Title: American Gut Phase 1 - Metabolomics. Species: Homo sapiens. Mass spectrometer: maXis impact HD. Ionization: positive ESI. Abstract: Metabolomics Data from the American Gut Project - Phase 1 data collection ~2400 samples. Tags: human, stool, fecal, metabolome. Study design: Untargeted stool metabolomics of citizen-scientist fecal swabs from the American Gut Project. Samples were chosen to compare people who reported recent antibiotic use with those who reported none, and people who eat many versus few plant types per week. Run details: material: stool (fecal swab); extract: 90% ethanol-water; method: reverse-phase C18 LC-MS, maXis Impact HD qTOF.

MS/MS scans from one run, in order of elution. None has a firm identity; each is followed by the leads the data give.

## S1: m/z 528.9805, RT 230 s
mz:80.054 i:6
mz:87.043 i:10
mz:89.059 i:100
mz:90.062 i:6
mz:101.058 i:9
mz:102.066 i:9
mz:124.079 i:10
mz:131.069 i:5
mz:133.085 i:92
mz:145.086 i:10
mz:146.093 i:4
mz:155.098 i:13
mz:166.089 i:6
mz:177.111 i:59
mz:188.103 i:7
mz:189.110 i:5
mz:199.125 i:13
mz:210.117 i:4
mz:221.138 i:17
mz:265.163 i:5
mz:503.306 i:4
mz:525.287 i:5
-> Fragments with one fitting formula: 89.059 C4H9O2+, 87.043 C4H7O2+.

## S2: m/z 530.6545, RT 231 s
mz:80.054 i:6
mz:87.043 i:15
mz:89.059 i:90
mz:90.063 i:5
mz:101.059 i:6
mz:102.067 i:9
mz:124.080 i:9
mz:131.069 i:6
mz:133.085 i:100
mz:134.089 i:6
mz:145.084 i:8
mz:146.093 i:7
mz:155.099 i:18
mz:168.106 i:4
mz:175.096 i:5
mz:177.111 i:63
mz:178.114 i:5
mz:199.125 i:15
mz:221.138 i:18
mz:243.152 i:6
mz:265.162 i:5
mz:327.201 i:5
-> Fragments with one fitting formula: 89.059 C4H9O2+, 87.043 C4H7O2+.

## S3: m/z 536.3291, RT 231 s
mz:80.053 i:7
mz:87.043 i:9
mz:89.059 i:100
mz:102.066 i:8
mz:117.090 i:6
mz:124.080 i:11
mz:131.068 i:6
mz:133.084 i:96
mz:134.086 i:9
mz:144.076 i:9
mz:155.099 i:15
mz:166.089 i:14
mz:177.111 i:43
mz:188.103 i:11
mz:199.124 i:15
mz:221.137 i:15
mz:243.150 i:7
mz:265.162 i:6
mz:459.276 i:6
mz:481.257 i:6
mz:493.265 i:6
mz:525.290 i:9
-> Best ion formula, uncertain: C30H47O8+. The selected precursor is its M+1 isotope peak.

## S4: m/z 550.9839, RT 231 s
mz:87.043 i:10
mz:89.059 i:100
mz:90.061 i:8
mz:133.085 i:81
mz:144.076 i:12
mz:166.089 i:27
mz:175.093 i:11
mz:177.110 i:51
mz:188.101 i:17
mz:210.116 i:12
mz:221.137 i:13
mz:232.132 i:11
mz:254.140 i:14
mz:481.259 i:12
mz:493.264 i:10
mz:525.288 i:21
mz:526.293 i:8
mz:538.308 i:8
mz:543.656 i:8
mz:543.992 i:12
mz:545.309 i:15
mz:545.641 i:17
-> Fragments with one fitting formula: 89.059 C4H9O2+, 87.043 C4H7O2+.

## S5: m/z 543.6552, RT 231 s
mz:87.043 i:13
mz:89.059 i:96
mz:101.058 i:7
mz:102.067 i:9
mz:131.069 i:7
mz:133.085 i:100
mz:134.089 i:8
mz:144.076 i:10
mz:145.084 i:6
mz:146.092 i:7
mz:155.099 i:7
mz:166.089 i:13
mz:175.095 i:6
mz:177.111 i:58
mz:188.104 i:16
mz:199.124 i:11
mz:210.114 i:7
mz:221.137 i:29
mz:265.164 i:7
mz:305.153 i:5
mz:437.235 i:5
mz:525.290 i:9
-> Fragments with one fitting formula: 89.059 C4H9O2+, 87.043 C4H7O2+.

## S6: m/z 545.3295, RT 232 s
mz:80.053 i:7
mz:87.044 i:11 ann:C4H7O2+
mz:89.059 i:83 ann:C4H9O2+
mz:101.058 i:7 ann:C5H9O2+
mz:102.067 i:9
mz:124.080 i:8
mz:133.085 i:100 ann:C6H13O3+
mz:134.088 i:6
mz:144.076 i:5
mz:145.085 i:8 ann:C7H13O3+
mz:146.093 i:6
mz:155.098 i:18
mz:166.089 i:6
mz:175.095 i:5 ann:C8H15O4+
mz:177.111 i:51
mz:178.114 i:6
mz:188.101 i:5
mz:199.124 i:13
mz:221.138 i:23 ann:C10H21O5+
mz:265.164 i:6 ann:C12H25O6+
mz:309.189 i:5 ann:C14H29O7+
mz:327.200 i:5 ann:C14H31O8+
-> Best ion formula, uncertain: C23H49N2O12+. Another ion of the same compound would help confirm this.

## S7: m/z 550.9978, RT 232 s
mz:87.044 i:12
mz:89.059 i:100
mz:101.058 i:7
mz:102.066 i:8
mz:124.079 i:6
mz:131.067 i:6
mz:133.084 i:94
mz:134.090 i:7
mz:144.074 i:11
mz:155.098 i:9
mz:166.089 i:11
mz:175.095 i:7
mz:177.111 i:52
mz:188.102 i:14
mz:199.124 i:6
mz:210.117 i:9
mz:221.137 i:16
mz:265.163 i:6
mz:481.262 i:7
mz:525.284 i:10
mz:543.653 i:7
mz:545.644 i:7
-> Fragments with one fitting formula: 144.074 C5H10N3O2+, 89.059 C4H9O2+, 87.044 C4H7O2+.

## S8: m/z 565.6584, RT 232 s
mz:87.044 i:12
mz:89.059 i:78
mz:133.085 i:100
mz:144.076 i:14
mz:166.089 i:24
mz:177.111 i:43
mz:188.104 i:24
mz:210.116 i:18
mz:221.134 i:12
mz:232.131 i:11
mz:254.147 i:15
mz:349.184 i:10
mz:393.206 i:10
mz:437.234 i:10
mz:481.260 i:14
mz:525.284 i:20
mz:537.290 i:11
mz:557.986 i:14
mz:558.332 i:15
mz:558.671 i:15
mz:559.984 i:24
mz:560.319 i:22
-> Fragments with one fitting formula: 89.059 C4H9O2+, 87.044 C4H7O2+.

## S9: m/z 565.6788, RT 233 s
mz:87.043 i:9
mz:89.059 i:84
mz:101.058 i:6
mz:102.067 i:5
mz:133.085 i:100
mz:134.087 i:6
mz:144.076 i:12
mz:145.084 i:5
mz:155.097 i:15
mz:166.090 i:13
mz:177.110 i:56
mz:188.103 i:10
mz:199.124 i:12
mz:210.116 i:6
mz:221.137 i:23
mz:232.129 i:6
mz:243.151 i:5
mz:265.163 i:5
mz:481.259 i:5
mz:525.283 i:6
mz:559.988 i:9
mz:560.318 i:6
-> Fragments with one fitting formula: 89.059 C4H9O2+, 87.043 C4H7O2+.

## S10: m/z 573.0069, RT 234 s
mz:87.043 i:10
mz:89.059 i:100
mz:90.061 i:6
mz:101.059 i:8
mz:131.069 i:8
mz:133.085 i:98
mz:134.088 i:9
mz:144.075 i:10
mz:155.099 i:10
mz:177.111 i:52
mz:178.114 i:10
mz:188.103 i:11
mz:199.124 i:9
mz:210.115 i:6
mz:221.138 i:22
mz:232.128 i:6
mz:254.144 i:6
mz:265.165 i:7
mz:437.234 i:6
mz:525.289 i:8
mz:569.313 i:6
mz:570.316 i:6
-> Fragments with one fitting formula: 89.059 C4H9O2+, 87.043 C4H7O2+.

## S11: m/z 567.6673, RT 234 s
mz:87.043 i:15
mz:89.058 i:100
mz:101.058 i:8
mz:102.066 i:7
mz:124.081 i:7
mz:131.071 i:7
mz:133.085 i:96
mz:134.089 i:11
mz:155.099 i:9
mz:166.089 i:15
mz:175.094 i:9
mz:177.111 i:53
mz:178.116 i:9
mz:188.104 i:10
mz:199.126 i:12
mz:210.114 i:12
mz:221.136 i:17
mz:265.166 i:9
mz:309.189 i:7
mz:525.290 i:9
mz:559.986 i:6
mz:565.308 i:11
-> Fragments with one fitting formula: 89.058 C4H9O2+, 87.043 C4H7O2+.

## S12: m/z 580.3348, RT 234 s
mz:87.043 i:13 ann:C4H7O2+
mz:89.058 i:79 ann:C4H9O2+
mz:131.069 i:7 ann:C6H11O3+
mz:133.085 i:100 ann:C6H13O3+
mz:144.076 i:8
mz:155.099 i:7
mz:166.088 i:13
mz:177.111 i:46
mz:188.104 i:13
mz:199.127 i:8
mz:210.117 i:8
mz:221.138 i:14 ann:C10H21O5+
mz:254.142 i:9
mz:481.265 i:6
mz:525.285 i:9 ann:C24H45O12+ (C3H5N lost)
mz:569.312 i:13
mz:572.656 i:6
mz:573.341 i:8
mz:573.677 i:6
mz:574.664 i:11
mz:574.997 i:14
mz:575.327 i:7
-> Best ion formula, uncertain: C27H50NO12+. A better scan would help confirm this.
Candidates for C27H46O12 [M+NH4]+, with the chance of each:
- O=C(OCCOCCOCCOCCOCCOCCOCCOCCOCCOCCO)c1ccccc1 (37%)
- something else (63%)

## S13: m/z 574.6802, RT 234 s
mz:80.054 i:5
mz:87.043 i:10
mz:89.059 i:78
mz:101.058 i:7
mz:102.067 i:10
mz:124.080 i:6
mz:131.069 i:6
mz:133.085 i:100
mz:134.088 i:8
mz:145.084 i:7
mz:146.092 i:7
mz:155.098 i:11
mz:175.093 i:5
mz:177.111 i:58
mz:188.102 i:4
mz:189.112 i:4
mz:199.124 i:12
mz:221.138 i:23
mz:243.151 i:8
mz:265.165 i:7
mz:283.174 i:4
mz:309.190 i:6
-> Fragments with one fitting formula: 89.059 C4H9O2+, 87.043 C4H7O2+.

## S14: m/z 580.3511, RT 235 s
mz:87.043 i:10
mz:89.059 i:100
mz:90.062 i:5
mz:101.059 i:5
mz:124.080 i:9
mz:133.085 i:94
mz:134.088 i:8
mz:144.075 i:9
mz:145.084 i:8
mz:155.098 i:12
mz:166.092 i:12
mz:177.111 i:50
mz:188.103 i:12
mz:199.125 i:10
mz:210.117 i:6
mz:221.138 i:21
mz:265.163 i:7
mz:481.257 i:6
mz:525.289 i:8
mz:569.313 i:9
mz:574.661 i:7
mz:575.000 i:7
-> Fragments with one fitting formula: 89.059 C4H9O2+, 87.043 C4H7O2+.

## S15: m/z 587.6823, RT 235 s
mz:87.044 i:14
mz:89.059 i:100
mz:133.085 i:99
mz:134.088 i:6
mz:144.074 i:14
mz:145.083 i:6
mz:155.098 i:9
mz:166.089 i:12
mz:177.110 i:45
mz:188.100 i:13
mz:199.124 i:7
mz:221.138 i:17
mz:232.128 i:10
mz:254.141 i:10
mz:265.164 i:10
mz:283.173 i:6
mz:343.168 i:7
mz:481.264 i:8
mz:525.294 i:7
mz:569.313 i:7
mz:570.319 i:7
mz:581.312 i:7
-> Fragments with one fitting formula: 144.074 C5H10N3O2+, 89.059 C4H9O2+, 87.044 C4H7O2+.

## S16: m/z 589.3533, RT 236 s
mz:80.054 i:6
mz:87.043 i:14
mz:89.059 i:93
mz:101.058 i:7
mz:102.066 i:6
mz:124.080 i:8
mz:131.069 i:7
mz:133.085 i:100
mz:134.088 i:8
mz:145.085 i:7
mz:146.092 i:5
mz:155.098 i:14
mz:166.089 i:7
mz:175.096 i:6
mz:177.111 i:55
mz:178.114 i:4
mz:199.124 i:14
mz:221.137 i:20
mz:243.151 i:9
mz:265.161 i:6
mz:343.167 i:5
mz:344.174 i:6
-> Fragments with one fitting formula: 89.059 C4H9O2+, 87.043 C4H7O2+.

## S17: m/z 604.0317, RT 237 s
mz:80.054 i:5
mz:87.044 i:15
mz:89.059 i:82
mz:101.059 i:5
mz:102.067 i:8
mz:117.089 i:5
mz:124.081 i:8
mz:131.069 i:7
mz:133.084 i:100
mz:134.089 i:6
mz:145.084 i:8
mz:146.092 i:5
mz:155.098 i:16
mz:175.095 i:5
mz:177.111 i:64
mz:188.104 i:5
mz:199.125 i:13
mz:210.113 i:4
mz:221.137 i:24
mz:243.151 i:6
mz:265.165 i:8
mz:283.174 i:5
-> Fragments with one fitting formula: 89.059 C4H9O2+, 87.044 C4H7O2+.

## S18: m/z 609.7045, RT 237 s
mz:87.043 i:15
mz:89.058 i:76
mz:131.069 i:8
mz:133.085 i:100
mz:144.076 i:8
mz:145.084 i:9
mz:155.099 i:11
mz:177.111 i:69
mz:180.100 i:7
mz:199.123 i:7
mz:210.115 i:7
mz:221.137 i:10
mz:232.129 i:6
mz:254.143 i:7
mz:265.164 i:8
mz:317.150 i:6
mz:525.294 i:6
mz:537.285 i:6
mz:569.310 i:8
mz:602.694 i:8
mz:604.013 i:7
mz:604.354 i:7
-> Fragments with one fitting formula: 89.058 C4H9O2+, 87.043 C4H7O2+.

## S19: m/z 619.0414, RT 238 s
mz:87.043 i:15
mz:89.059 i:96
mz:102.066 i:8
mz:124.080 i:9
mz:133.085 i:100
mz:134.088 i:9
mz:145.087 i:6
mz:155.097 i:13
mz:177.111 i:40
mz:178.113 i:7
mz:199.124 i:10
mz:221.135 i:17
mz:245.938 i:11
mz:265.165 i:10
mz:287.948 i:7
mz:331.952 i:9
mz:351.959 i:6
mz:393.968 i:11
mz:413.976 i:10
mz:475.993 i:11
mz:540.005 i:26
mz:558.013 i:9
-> Fragments with one fitting formula: 89.059 C4H9O2+, 87.043 C4H7O2+.

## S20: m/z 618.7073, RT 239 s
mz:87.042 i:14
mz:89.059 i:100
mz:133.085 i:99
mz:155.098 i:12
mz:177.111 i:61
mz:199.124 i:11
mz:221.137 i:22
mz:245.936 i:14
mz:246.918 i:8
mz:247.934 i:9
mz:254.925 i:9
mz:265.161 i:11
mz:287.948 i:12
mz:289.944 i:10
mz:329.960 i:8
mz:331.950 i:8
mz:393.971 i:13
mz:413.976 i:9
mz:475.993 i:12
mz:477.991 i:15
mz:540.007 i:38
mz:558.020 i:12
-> Fragments with one fitting formula: 89.059 C4H9O2+, 87.042 C4H7O2+.

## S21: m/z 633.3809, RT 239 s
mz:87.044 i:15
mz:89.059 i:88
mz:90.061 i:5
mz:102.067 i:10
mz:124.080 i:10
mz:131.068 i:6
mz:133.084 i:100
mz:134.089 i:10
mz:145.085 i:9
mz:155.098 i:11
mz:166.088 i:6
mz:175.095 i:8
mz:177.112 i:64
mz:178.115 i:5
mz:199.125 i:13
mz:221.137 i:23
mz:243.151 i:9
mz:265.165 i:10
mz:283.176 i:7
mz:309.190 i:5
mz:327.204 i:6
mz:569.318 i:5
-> Fragments with one fitting formula: 89.059 C4H9O2+, 87.044 C4H7O2+.

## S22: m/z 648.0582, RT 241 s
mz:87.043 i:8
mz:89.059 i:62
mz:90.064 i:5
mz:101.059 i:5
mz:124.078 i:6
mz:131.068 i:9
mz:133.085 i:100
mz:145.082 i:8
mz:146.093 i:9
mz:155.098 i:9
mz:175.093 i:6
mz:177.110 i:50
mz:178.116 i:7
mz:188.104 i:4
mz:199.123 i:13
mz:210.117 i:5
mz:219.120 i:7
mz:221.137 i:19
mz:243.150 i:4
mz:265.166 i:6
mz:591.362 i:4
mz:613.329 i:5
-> Fragments with one fitting formula: 89.059 C4H9O2+, 87.043 C4H7O2+.
